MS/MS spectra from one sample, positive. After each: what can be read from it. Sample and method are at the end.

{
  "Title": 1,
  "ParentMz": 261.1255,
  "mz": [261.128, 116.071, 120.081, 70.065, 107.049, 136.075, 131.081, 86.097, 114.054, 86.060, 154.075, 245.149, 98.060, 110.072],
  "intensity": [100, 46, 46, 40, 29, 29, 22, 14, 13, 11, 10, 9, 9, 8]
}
Fragments with one fitting formula: 120.081 C8H10N+, 116.071 C5H10NO2+, 86.097 C5H12N+, 86.060 C4H8NO+, 70.065 C4H8N+. Formula candidates: C11H21N2O3S+ (score 0.39, explains 96%). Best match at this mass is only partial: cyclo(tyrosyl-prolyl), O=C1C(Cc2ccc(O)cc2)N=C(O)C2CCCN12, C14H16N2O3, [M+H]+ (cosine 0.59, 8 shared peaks). RT 1.1 min.

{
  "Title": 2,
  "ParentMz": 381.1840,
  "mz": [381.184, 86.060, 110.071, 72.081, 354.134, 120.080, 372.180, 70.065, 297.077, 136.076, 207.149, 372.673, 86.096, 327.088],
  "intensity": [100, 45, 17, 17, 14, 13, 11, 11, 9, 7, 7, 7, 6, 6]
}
Fragments with one fitting formula: 86.096 C5H12N+, 86.060 C4H8NO+, 72.081 C4H10N+, 70.065 C4H8N+. Formula candidates: C22H26ClN4+ (score 0.17, explains 65%). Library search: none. RT 1.2 min.

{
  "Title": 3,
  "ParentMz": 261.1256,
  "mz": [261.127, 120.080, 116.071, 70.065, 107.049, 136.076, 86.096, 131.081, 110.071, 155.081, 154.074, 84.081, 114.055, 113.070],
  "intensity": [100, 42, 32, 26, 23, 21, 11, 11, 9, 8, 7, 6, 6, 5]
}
Ion formula probably C11H21N2O3S+. The call may need more than this one scan. Estimated probability 0.63. RT 1.2 min.
Annotated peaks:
261.127 C11H21N2O3S+ precursor
155.081 C7H11N2O2+
136.076 C8H10NO+
120.080 C8H10N+
116.071 C5H10NO2+
114.055 C5H8NO2+
113.070 C5H9N2O+
107.049 C7H7O+
86.096 C5H12N+
84.081 C5H10N+
70.065 C4H8N+

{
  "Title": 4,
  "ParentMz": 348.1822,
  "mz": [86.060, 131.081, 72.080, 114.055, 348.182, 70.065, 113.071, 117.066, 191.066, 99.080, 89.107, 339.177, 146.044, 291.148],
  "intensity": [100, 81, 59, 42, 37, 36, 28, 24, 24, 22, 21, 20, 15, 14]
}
Fragments with one fitting formula: 114.055 C5H8NO2+, 113.071 C5H9N2O+, 89.107 C4H13N2+, 86.060 C4H8NO+, 72.080 C4H10N+, 70.065 C4H8N+. Formula: undetermined. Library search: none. RT 1.2 min.

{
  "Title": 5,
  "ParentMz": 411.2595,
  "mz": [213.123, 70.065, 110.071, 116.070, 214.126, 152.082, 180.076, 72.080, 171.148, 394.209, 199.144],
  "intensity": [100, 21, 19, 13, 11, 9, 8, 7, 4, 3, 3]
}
Likely CC(C)C(N)C(=O)NC(C(=O)N1CCCC1C(=O)N1CCCC1C(=O)O)C(C)C or a close isomer (C20H34N4O5, [M+H]+). Estimated probability 0.74. RT 1.2 min.
Annotated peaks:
213.123 C10H17N2O3+
180.076 C8H10N3O2+
171.148 C9H19N2O+
152.082 C7H10N3O+
116.070 C5H10NO2+
110.071 C5H8N3+
72.080 C4H10N+
70.065 C4H8N+
Possible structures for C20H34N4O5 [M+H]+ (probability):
0.74 CC(C)C(N)C(=O)NC(C(=O)N1CCCC1C(=O)N1CCCC1C(=O)O)C(C)C
0.26 not listed

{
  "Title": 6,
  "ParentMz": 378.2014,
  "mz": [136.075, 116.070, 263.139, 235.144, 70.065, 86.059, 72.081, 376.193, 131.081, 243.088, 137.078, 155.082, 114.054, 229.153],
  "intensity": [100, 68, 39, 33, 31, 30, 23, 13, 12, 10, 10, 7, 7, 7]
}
Tentatively Tyr-Val-Pro, CC(C)C(NC(=O)C(N)Cc1ccc(O)cc1)C(=O)N1CCCC1C(=O)O or a related isomer (C19H27N3O5, [M+H]+). Estimated probability 0.52. RT 1.2 min.
Annotated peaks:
263.139 C14H19N2O3+
235.144 C13H19N2O2+
229.153 C11H21N2O3+
155.082 C7H11N2O2+
136.075 C8H10NO+
116.070 C5H10NO2+
114.054 C5H8NO2+
86.059 C4H8NO+
72.081 C4H10N+
70.065 C4H8N+
Possible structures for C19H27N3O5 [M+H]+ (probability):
0.27 Val-Tyr-Pro, CC(C)C(N)C(=O)NC(Cc1ccc(O)cc1)C(=O)N1CCCC1C(=O)O
0.20 Tyr-Val-Pro, CC(C)C(NC(=O)C(N)Cc1ccc(O)cc1)C(=O)N1CCCC1C(=O)O
0.53 not listed

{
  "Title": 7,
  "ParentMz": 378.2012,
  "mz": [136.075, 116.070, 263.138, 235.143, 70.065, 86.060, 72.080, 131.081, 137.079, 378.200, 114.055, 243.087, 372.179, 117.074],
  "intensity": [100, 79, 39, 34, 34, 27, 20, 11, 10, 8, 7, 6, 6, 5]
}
Tentatively Tyr-Val-Pro, CC(C)C(NC(=O)C(N)Cc1ccc(O)cc1)C(=O)N1CCCC1C(=O)O or a related isomer (C19H27N3O5, [M+H]+). Class: Carboxylic acids and derivatives. Estimated probability 0.52. RT 1.3 min.
Annotated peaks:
378.200 C19H28N3O5+ precursor
263.138 C14H19N2O3+
235.143 C13H19N2O2+
136.075 C8H10NO+
116.070 C5H10NO2+
114.055 C5H8NO2+
86.060 C4H8NO+
72.080 C4H10N+
70.065 C4H8N+
Possible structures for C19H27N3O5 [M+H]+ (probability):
0.27 Val-Tyr-Pro, CC(C)C(N)C(=O)NC(Cc1ccc(O)cc1)C(=O)N1CCCC1C(=O)O
0.20 Tyr-Val-Pro, CC(C)C(NC(=O)C(N)Cc1ccc(O)cc1)C(=O)N1CCCC1C(=O)O
0.53 not listed

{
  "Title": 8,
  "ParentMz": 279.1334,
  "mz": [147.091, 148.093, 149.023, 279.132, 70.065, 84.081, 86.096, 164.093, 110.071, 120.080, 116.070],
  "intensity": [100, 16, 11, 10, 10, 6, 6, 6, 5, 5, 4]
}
Likely alpha-ribazole, Cc1cc2ncn(C3OC(CO)C(O)C3O)c2cc1C (C14H18N2O4, [M+H]+). Class: Nucleoside and nucleotide analogues. Estimated probability 0.80. RT 1.3 min.
Annotated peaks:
279.132 C14H19N2O4+ precursor
164.093 C6H14NO4+
149.023 C8H5O3+
147.091 C9H11N2+ (piece *n1cnc2cc(C)c(C)cc21)
120.080 C8H10N+
116.070 C5H10NO2+
86.096 C5H12N+
84.081 C5H10N+
70.065 C4H8N+
Possible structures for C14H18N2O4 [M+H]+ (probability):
0.80 alpha-ribazole, Cc1cc2ncn(C3OC(CO)C(O)C3O)c2cc1C
0.20 not listed

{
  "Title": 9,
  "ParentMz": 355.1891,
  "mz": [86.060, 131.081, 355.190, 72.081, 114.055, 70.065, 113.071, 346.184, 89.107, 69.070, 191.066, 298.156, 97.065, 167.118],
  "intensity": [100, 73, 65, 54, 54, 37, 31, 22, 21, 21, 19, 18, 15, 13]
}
Fragments with one fitting formula: 114.055 C5H8NO2+, 113.071 C5H9N2O+, 89.107 C4H13N2+, 86.060 C4H8NO+, 72.081 C4H10N+, 70.065 C4H8N+, 69.070 C5H9+. Formula: undetermined. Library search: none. RT 1.3 min.

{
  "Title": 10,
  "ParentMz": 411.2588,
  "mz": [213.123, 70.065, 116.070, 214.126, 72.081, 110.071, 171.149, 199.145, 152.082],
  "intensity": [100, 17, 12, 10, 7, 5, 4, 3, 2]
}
Likely CC(C)C(N)C(=O)NC(C(=O)N1CCCC1C(=O)N1CCCC1C(=O)O)C(C)C or a close isomer (C20H34N4O5, [M+H]+). Class: Polypeptides. Estimated probability 0.76. RT 1.3 min.
Annotated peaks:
213.123 C10H17N2O3+
171.149 C9H19N2O+
116.070 C5H10NO2+
110.071 C5H8N3+
72.081 C4H10N+
70.065 C4H8N+
Possible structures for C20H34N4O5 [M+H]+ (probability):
0.76 CC(C)C(N)C(=O)NC(C(=O)N1CCCC1C(=O)N1CCCC1C(=O)O)C(C)C
0.24 not listed

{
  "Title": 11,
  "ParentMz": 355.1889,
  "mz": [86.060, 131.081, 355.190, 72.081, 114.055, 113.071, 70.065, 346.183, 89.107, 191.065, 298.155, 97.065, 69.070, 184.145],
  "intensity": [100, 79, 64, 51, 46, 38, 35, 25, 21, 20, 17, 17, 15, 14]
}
Fragments with one fitting formula: 114.055 C5H8NO2+, 113.071 C5H9N2O+, 89.107 C4H13N2+, 86.060 C4H8NO+, 72.081 C4H10N+, 70.065 C4H8N+, 69.070 C5H9+. Formula candidates: C14H31N2O6S+ (score 0.09, explains 95%). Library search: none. RT 1.3 min.

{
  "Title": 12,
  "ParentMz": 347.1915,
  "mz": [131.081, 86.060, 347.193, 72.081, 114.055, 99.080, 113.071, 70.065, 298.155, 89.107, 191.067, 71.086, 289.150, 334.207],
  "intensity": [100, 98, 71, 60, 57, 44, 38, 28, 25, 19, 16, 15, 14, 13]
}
Ion formula probably C14H27N4O6+. The call may need more than this one scan. Estimated probability 0.55. RT 1.3 min.
Annotated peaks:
347.193 C14H27N4O6+ precursor
289.150 C11H21N4O5+
191.067 C6H11N2O5+
114.055 C5H8NO2+
113.071 C5H9N2O+
99.080 C6H11O+
89.107 C4H13N2+
86.060 C4H8NO+
72.081 C4H10N+
71.086 C5H11+
70.065 C4H8N+

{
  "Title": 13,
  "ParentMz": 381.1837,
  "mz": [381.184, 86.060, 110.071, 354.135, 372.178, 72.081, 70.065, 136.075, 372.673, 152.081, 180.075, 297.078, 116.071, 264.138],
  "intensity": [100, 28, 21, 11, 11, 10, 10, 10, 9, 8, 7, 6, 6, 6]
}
Fragments with one fitting formula: 116.071 C5H10NO2+, 86.060 C4H8NO+, 72.081 C4H10N+, 70.065 C4H8N+. Formula: undetermined. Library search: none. RT 1.3 min.

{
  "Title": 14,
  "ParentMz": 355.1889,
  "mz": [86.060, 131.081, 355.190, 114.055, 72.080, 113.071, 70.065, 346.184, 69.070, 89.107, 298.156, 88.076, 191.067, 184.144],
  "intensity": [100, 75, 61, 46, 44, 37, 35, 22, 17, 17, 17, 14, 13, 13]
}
Fragments with one fitting formula: 114.055 C5H8NO2+, 113.071 C5H9N2O+, 89.107 C4H13N2+, 88.076 C4H10NO+, 86.060 C4H8NO+, 72.080 C4H10N+, 70.065 C4H8N+, 69.070 C5H9+. Formula candidates: C14H31N2O6S+ (score 0.09, explains 91%). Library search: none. RT 1.3 min.

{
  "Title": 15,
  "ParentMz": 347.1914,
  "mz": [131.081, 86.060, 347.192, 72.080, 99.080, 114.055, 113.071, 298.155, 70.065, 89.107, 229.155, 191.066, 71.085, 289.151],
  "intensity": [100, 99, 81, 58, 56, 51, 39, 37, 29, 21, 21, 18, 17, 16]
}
Ion formula probably C14H27N4O6+. The call may need more than this one scan. Estimated probability 0.60. RT 1.3 min.
Annotated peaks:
347.192 C14H27N4O6+ precursor
289.151 C11H21N4O5+
229.155 C11H21N2O3+
191.066 C6H11N2O5+
114.055 C5H8NO2+
113.071 C5H9N2O+
99.080 C6H11O+
89.107 C4H13N2+
86.060 C4H8NO+
72.080 C4H10N+
71.085 C5H11+
70.065 C4H8N+

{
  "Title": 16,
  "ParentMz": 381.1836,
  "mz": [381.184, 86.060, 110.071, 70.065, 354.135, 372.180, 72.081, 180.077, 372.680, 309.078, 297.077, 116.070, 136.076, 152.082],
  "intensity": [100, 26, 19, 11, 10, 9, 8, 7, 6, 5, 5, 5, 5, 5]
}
Fragments with one fitting formula: 116.070 C5H10NO2+, 86.060 C4H8NO+, 72.081 C4H10N+, 70.065 C4H8N+. Formula: undetermined. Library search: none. RT 1.3 min.

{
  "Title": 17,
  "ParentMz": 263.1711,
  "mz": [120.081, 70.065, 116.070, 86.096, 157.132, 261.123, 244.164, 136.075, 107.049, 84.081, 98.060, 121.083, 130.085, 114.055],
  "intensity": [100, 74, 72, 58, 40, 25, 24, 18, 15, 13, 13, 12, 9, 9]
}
Fragments with one fitting formula: 116.070 C5H10NO2+, 86.096 C5H12N+, 84.081 C5H10N+, 70.065 C4H8N+. Formula candidates: C10H23N4O4+ (score 0.15, explains 85%). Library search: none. RT 1.3 min.

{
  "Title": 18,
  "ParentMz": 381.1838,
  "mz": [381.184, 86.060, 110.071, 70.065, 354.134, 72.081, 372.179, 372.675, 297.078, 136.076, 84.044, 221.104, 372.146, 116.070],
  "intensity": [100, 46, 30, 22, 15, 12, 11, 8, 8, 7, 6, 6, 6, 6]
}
Fragments with one fitting formula: 116.070 C5H10NO2+, 86.060 C4H8NO+, 84.044 C4H6NO+, 72.081 C4H10N+, 70.065 C4H8N+. Formula: undetermined. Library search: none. RT 1.4 min.

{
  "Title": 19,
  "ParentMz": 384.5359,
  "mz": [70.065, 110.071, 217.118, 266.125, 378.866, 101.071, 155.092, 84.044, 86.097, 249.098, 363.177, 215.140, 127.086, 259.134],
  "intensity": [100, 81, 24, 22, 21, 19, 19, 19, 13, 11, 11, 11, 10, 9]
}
Fragments with one fitting formula: 101.071 C4H9N2O+, 86.097 C5H12N+, 84.044 C4H6NO+, 70.065 C4H8N+. Formula: undetermined. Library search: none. RT 1.4 min.

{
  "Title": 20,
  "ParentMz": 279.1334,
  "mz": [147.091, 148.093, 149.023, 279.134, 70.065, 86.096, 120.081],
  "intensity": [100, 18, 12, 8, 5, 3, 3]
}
Likely alpha-ribazole, Cc1cc2ncn(C3OC(CO)C(O)C3O)c2cc1C (C14H18N2O4, [M+H]+). Estimated probability 0.81. RT 1.4 min.
Annotated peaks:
279.134 C14H19N2O4+ precursor
149.023 C8H5O3+
147.091 C9H11N2+ (piece *n1cnc2cc(C)c(C)cc21)
70.065 C4H8N+
Possible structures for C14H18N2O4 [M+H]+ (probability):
0.81 alpha-ribazole, Cc1cc2ncn(C3OC(CO)C(O)C3O)c2cc1C
0.19 not listed

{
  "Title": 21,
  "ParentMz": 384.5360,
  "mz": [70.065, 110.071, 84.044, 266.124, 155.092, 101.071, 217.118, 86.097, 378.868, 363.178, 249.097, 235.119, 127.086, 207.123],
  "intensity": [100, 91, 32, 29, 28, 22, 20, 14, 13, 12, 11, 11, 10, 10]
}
Fragments with one fitting formula: 101.071 C4H9N2O+, 86.097 C5H12N+, 84.044 C4H6NO+, 70.065 C4H8N+. Formula: undetermined. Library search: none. RT 1.4 min.

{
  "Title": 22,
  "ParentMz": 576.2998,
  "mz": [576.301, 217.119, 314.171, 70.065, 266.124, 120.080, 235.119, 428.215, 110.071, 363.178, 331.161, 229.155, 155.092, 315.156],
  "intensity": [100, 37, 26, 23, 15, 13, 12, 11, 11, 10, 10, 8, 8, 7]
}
Fragments with one fitting formula: 70.065 C4H8N+. Formula: undetermined. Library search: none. RT 1.4 min.

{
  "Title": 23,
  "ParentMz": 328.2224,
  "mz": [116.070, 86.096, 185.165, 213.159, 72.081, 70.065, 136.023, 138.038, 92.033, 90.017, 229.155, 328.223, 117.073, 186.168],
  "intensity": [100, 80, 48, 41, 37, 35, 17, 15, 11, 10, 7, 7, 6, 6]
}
Tentatively Leu-Val-Pro, CC(C)CC(N)C(=O)NC(C(=O)N1CCCC1C(=O)O)C(C)C or a related isomer (C16H29N3O4, [M+H]+). Class: Carboxylic acids and derivatives. Estimated probability 0.52. RT 1.4 min.
Annotated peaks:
328.223 C16H30N3O4+ precursor
229.155 C11H21N2O3+
213.159 C11H21N2O2+
185.165 C10H21N2O+
116.070 C5H10NO2+
92.033 C2H6NO3+
86.096 C5H12N+
72.081 C4H10N+
70.065 C4H8N+
Possible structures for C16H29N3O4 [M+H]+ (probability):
0.10 Ile-Val-Pro, CCC(C)C(N)C(=O)NC(C(=O)N1CCCC1C(=O)O)C(C)C
0.08 Val-Ile-Pro, CCC(C)C(NC(=O)C(N)C(C)C)C(=O)N1CCCC1C(=O)O
0.06 Leu-Val-Pro, CC(C)CC(N)C(=O)NC(C(=O)N1CCCC1C(=O)O)C(C)C
0.04 Val-Leu-Pro, CC(C)CC(NC(=O)C(N)C(C)C)C(=O)N1CCCC1C(=O)O
0.72 not listed

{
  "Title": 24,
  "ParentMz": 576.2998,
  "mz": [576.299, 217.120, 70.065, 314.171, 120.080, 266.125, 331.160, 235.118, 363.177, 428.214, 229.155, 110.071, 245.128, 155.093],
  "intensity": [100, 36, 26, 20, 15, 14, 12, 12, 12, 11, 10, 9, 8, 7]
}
Fragments with one fitting formula: 70.065 C4H8N+. Formula: undetermined. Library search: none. RT 1.4 min.

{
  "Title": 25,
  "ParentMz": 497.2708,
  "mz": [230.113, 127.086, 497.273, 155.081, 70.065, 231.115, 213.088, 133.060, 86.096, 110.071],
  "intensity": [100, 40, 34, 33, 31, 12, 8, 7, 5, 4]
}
Tentatively CCC(C)C(NC(=O)C1CCCN1C(=O)CN)C(=O)N1CCCC1C(=O)NC(CC(N)=O)C(=O)O or a related isomer (C22H36N6O7, [M+H]+). Class: Polypeptides. Estimated probability 0.52. RT 1.4 min.
Annotated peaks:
497.273 C22H37N6O7+ precursor
230.113 C9H16N3O4+
155.081 C7H11N2O2+
133.060 C4H9N2O3+
127.086 C6H11N2O+
86.096 C5H12N+
70.065 C4H8N+
Possible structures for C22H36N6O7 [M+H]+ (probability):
0.20 CCC(C)C(NC(=O)C1CCCN1C(=O)CN)C(=O)N1CCCC1C(=O)NC(CC(N)=O)C(=O)O
0.06 CC(C)CC(NC(=O)C1CCCN1C(=O)CN)C(=O)N1CCCC1C(=O)NC(CC(N)=O)C(=O)O (in silico)
0.74 not listed

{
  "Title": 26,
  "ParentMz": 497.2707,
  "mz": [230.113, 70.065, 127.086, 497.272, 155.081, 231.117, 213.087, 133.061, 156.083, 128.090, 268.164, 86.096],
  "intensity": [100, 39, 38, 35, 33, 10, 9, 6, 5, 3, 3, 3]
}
Tentatively CCC(C)C(NC(=O)C1CCCN1C(=O)CN)C(=O)N1CCCC1C(=O)NC(CC(N)=O)C(=O)O or a related isomer (C22H36N6O7, [M+H]+). Estimated probability 0.52. RT 1.5 min.
Annotated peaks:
497.272 C22H37N6O7+ precursor
230.113 C9H16N3O4+
155.081 C7H11N2O2+
133.061 C4H9N2O3+
127.086 C6H11N2O+
70.065 C4H8N+
Possible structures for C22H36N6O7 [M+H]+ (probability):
0.30 CCC(C)C(NC(=O)C1CCCN1C(=O)CN)C(=O)N1CCCC1C(=O)NC(CC(N)=O)C(=O)O
0.10 CC(C)CC(NC(=O)C1CCCN1C(=O)CN)C(=O)N1CCCC1C(=O)NC(CC(N)=O)C(=O)O (in silico)
0.60 not listed

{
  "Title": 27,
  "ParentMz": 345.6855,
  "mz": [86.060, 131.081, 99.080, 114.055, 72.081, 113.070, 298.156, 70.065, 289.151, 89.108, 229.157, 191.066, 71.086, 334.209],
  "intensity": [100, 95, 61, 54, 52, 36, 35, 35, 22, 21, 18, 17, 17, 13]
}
Fragments with one fitting formula: 114.055 C5H8NO2+, 89.108 C4H13N2+, 86.060 C4H8NO+, 72.081 C4H10N+, 71.086 C5H11+, 70.065 C4H8N+. Formula: undetermined. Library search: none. RT 1.5 min.

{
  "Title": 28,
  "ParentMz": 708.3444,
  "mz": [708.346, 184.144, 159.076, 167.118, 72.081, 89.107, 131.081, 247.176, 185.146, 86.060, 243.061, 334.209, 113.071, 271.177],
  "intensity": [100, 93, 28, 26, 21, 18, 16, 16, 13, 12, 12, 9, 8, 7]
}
Fragments with one fitting formula: 113.071 C5H9N2O+, 89.107 C4H13N2+, 86.060 C4H8NO+, 72.081 C4H10N+. Formula: undetermined. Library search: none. RT 1.5 min.

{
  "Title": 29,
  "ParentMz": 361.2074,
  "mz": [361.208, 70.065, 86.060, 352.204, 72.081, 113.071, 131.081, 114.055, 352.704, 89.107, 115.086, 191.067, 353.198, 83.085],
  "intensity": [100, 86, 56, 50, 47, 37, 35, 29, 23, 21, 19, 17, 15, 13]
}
Ion formula probably C15H29N4O6+. The call may need more than this one scan. Estimated probability 0.73. RT 1.5 min.
Annotated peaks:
361.208 C15H29N4O6+ precursor
191.067 C6H11N2O5+
115.086 C5H11N2O+
114.055 C5H8NO2+
113.071 C5H9N2O+
89.107 C4H13N2+
86.060 C4H8NO+
83.085 C6H11+
72.081 C4H10N+
70.065 C4H8N+

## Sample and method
Organism: Burkholderia cenocepacia
Acquired on: impact II
Sample metadata: extract: C18 SPE; method: positive mode, impact II; medium: M9 minimal medium; genotype: hmgA mutant (pyomelanin-producing); strain: K56-2
Study: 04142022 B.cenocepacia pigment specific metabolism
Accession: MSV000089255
